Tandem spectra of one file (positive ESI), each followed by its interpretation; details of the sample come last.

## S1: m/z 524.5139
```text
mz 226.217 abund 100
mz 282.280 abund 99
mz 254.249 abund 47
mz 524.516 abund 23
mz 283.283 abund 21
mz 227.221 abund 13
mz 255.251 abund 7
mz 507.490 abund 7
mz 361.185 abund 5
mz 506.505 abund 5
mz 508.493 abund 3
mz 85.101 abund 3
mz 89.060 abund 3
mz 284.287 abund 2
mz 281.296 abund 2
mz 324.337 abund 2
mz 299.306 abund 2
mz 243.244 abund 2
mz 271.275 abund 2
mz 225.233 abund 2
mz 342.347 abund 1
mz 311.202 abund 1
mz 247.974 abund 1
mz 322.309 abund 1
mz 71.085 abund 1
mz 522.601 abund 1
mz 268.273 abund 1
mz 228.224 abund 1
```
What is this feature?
Tentatively N-[2-[2-(dodecanoylamino)ethylamino]ethyl]hexadecanamide, CCCCCCCCCCCCCCCC(=O)NCCNCCNC(=O)CCCCCCCCCCC or a related isomer (C32H65N3O2, [M+H]+). Class: Fatty Acyls. tR 28.7 min.
Annotated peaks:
- 226.217 C14H28NO+
- 254.249 C16H32NO+
- 282.280 C18H36NO+
- 506.505 C32H64N3O+ (H2O lost)
- 507.490 C32H63N2O2+ (NH3 lost)
- 524.516 precursor
Structure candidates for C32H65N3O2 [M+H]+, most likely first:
- N-[2-[2-(dodecanoylamino)ethylamino]ethyl]hexadecanamide, CCCCCCCCCCCCCCCC(=O)NCCNCCNC(=O)CCCCCCCCCCC (40%)
- other (60%)

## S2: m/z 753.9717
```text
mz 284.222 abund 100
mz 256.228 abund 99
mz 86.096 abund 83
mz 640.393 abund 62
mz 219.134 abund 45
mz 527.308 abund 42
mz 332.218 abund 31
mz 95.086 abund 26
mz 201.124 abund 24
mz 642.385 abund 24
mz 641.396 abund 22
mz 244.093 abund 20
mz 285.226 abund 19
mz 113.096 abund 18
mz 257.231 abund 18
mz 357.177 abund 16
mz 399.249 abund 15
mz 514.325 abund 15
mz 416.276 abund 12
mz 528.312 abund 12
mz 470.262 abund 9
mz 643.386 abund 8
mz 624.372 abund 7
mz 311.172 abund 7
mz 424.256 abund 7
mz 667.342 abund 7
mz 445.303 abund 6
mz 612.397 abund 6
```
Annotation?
Small ions: 113.096 C7H13O+, 95.086 C7H11+, 86.096 C5H12N+. Commonly read as 86.096 (leucine or isoleucine immonium), though other structures fit. No confident formula. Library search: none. tR 28.6 min.

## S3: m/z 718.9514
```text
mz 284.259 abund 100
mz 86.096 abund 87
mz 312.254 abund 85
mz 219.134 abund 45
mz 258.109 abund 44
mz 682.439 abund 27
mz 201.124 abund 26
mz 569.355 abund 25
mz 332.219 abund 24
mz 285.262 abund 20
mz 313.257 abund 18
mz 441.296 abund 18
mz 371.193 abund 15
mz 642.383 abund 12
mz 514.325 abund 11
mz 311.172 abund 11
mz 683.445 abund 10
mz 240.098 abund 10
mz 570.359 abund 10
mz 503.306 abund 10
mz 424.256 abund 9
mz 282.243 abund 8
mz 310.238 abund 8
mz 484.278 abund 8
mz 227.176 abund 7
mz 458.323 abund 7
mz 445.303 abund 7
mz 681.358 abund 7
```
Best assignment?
Small ions: 86.096 C5H12N+. Commonly read as 86.096 (leucine or isoleucine immonium), though other structures fit. No confident formula. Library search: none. tR 28.7 min.

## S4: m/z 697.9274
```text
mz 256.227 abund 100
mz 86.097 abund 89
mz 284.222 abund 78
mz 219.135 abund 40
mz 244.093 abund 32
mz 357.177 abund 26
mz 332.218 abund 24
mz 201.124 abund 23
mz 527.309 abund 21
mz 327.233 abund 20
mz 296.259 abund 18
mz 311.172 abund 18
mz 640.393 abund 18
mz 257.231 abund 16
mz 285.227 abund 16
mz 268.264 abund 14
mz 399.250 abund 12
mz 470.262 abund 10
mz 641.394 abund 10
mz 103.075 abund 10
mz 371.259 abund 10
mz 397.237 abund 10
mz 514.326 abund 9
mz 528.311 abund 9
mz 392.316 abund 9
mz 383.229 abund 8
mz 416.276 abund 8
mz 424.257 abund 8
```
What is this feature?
Small ions: 86.097 C5H12N+. Commonly read as 86.097 (leucine or isoleucine immonium), though other structures fit. No confident formula. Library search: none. tR 28.6 min.

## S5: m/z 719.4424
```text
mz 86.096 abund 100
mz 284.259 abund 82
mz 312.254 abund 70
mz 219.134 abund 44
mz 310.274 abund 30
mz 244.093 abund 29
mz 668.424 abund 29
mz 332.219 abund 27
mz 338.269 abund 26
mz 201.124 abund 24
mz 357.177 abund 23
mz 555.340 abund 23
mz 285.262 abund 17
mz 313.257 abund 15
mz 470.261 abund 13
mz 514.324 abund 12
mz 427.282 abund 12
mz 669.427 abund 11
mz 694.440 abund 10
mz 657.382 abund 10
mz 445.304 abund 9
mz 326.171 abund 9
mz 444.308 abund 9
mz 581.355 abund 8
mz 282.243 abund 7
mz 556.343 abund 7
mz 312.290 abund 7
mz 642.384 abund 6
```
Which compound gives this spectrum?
Small ions: 86.096 C5H12N+. Commonly read as 86.096 (leucine or isoleucine immonium), though other structures fit. Formula candidates: C34H63N4O12+ (score 0.09, explains 92%). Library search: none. tR 28.5 min.

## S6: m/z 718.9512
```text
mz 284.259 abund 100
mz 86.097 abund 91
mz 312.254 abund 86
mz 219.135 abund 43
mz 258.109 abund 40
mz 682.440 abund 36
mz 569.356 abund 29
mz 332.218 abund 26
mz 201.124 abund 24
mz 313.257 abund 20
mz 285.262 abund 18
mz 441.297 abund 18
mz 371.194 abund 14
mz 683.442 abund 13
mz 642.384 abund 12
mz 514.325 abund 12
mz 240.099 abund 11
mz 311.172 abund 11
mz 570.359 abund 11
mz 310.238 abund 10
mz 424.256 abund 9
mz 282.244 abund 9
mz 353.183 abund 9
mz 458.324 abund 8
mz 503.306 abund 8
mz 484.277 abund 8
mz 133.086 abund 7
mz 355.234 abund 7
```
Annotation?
Small ions: 133.086 C6H13O3+, 86.097 C5H12N+. Commonly read as 86.097 (leucine or isoleucine immonium), though other structures fit. No confident formula. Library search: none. tR 28.8 min.

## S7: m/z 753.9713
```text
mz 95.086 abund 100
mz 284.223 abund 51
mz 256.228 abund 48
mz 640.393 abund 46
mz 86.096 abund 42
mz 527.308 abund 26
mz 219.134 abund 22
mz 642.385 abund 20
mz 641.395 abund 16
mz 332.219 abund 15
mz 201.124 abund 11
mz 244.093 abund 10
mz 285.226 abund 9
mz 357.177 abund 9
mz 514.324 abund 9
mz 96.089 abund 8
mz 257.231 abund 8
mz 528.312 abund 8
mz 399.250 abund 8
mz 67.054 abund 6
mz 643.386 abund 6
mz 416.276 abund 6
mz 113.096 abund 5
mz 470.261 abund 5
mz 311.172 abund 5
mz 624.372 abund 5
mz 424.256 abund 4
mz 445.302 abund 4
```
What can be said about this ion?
Small ions: 113.096 C7H13O+, 95.086 C7H11+, 86.096 C5H12N+, 67.054 C5H7+. Commonly read as 86.096 (leucine or isoleucine immonium), though other structures fit. No confident formula. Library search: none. tR 28.4 min.

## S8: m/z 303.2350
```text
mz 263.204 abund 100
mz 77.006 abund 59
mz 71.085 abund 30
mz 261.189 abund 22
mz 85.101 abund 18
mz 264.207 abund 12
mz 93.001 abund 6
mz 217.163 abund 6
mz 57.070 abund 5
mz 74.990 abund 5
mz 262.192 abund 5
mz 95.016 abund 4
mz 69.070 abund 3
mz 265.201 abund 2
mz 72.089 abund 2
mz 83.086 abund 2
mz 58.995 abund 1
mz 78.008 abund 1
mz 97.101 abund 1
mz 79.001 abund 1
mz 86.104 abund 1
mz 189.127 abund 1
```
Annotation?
Mass differences fit C3H6 to 261.189. Formula candidates: C17H35O2S+ (score 0.72, explains 82%). If right, neutral C17H34O2S, [M+H]+. Assuming C17H35O2S+: fragment formulas: 263.204 C14H31O2S+, 261.189 C14H29O2S+, 217.163 C12H25OS+, 95.016 C2H7O2S+, 93.001 C2H5O2S+, 85.101 C6H13+, 77.006 C2H5OS+, 74.990 C2H3OS+, 71.085 C5H11+, 57.070 C4H9+. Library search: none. tR 28.6 min.

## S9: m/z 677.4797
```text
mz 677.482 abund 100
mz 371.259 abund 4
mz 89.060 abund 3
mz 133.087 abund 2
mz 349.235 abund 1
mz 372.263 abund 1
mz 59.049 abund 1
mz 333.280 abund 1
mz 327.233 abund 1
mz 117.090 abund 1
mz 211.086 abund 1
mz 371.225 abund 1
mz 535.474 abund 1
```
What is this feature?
Small ions: 133.087 C6H13O3+, 89.060 C4H9O2+, 59.049 C3H7O+. Commonly read as 133.087 (polyethylene glycol unit), 89.060 (polyethylene glycol unit), though other structures fit. No confident formula. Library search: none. tR 28.9 min.

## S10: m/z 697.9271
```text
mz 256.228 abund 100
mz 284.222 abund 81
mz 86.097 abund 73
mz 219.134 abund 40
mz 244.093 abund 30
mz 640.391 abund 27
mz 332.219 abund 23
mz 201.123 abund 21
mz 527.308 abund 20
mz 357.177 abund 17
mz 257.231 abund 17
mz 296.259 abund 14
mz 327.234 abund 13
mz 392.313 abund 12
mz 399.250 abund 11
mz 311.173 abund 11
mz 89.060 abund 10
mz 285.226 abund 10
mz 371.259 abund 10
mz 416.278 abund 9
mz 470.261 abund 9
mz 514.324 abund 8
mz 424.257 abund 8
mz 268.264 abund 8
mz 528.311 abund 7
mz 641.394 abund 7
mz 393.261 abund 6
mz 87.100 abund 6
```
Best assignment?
Small ions: 89.060 C4H9O2+, 86.097 C5H12N+. Commonly read as 86.097 (leucine or isoleucine immonium), though other structures fit. No confident formula. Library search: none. tR 28.6 min.

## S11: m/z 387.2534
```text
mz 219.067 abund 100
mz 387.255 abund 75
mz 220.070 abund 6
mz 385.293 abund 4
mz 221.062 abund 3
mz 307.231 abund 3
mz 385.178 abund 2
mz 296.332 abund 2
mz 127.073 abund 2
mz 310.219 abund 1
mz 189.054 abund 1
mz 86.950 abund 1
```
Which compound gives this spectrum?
Formula candidates: C25H31N4+ (score 0.17, explains 46%). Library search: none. tR 28.9 min.

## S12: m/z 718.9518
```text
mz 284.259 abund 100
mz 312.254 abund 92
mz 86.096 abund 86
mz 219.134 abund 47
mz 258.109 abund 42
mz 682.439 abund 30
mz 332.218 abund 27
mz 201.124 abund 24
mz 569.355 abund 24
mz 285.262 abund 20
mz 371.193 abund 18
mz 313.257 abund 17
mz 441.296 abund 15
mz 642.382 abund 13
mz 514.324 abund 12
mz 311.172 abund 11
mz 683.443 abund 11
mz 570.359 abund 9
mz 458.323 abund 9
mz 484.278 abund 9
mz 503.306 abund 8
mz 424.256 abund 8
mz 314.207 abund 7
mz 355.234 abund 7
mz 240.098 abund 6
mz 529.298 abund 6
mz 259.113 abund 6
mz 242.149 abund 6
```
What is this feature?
Small ions: 86.096 C5H12N+. Commonly read as 86.096 (leucine or isoleucine immonium), though other structures fit. No confident formula. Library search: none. tR 28.7 min.

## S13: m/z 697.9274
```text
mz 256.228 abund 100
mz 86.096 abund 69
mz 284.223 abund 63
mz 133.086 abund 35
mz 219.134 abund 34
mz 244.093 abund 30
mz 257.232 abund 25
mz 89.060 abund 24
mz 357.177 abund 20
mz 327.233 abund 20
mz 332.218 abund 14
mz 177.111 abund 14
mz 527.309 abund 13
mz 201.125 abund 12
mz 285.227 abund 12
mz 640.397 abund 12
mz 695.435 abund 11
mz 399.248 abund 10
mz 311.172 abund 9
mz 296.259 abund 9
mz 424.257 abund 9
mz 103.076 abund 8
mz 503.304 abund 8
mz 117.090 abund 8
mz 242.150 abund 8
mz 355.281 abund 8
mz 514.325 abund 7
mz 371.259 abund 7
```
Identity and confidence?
Small ions: 133.086 C6H13O3+, 103.076 C5H11O2+, 89.060 C4H9O2+, 86.096 C5H12N+. Commonly read as 133.086 (polyethylene glycol unit), 89.060 (polyethylene glycol unit), 86.096 (leucine or isoleucine immonium), though other structures fit. No confident formula. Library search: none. tR 28.9 min.

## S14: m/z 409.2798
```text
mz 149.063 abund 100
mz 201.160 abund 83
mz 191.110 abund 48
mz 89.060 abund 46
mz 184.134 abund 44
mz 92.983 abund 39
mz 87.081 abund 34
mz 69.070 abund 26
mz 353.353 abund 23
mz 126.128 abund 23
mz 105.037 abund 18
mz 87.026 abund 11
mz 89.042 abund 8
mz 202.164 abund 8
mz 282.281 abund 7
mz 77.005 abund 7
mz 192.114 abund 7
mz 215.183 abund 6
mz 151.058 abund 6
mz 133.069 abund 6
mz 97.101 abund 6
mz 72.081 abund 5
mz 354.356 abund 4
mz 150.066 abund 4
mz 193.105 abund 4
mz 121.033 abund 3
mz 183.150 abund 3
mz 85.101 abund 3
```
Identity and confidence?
Small ions: 126.128 C8H16N+, 97.101 C7H13+, 89.060 C4H9O2+, 87.081 C5H11O+, 69.070 C5H9+. Commonly read as 89.060 (polyethylene glycol unit), though other structures fit. No confident formula. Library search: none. tR 28.7 min.

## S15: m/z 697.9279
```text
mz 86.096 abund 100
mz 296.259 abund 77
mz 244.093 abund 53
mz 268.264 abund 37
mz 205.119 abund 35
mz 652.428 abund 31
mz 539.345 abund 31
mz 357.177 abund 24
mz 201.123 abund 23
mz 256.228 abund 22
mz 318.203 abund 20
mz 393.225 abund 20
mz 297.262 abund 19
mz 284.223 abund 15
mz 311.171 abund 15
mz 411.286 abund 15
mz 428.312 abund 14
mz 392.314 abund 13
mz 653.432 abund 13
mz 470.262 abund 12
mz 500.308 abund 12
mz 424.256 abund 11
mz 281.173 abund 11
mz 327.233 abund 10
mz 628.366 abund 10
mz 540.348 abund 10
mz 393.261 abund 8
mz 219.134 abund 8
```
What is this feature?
Small ions: 86.096 C5H12N+. Commonly read as 86.096 (leucine or isoleucine immonium), though other structures fit. No confident formula. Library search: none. tR 28.4 min.

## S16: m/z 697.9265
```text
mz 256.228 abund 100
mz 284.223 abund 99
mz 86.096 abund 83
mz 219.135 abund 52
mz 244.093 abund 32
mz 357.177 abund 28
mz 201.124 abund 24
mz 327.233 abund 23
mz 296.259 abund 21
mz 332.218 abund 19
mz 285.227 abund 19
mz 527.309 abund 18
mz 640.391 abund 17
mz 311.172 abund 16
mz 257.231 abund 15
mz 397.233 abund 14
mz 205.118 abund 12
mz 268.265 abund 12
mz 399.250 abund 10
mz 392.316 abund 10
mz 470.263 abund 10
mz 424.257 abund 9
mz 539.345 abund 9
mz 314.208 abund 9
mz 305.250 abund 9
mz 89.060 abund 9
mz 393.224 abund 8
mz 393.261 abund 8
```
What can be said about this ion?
Small ions: 89.060 C4H9O2+, 86.096 C5H12N+. Commonly read as 86.096 (leucine or isoleucine immonium), though other structures fit. No confident formula. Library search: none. tR 28.6 min.

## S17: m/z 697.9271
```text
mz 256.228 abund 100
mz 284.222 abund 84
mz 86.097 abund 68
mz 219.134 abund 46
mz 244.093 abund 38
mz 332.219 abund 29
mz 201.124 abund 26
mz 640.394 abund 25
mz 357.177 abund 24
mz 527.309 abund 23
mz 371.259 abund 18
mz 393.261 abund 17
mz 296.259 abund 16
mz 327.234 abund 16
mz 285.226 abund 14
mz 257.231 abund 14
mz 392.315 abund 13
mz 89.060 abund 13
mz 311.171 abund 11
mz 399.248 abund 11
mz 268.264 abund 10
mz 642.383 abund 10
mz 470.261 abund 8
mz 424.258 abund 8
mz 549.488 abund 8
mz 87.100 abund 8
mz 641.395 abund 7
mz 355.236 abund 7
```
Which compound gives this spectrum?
Small ions: 89.060 C4H9O2+, 86.097 C5H12N+. Commonly read as 86.097 (leucine or isoleucine immonium), though other structures fit. No confident formula. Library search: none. tR 28.6 min.

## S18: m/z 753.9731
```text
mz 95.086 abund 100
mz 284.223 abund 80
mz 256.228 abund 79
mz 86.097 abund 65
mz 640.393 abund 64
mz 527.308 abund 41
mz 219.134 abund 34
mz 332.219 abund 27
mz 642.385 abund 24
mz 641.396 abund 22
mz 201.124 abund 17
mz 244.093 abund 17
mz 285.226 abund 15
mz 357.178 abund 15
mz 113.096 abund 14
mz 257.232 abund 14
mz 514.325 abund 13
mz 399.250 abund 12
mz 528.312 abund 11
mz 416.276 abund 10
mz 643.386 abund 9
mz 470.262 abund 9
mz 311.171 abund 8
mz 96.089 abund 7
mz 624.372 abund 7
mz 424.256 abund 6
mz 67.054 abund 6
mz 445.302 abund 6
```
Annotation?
Small ions: 113.096 C7H13O+, 95.086 C7H11+, 86.097 C5H12N+, 67.054 C5H7+. Commonly read as 86.097 (leucine or isoleucine immonium), though other structures fit. No confident formula. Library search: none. tR 28.8 min.

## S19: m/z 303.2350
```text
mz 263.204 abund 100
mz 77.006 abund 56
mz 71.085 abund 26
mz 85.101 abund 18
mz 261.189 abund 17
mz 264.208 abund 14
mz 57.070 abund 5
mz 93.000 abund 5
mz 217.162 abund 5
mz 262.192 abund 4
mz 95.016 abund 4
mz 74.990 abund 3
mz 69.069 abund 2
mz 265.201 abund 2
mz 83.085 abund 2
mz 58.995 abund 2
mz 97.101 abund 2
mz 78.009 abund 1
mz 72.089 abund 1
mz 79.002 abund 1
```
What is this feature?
Mass differences fit C3H6 to 261.189. Formula candidates: C17H35O2S+ (score 0.76, explains 82%). If right, neutral C17H34O2S, [M+H]+. Assuming C17H35O2S+: assigned ions: 263.204 C14H31O2S+, 261.189 C14H29O2S+, 217.162 C12H25OS+, 93.000 C2H5O2S+, 85.101 C6H13+, 77.006 C2H5OS+, 71.085 C5H11+, 57.070 C4H9+. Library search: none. tR 28.5 min.

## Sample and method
Species: Pseudomonas fluorescens
MS platform: maXis
Preparation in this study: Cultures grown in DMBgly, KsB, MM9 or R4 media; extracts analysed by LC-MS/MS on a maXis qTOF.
Strain: Pf0-1 LK194 Gac+
Medium: DMBgly
Study: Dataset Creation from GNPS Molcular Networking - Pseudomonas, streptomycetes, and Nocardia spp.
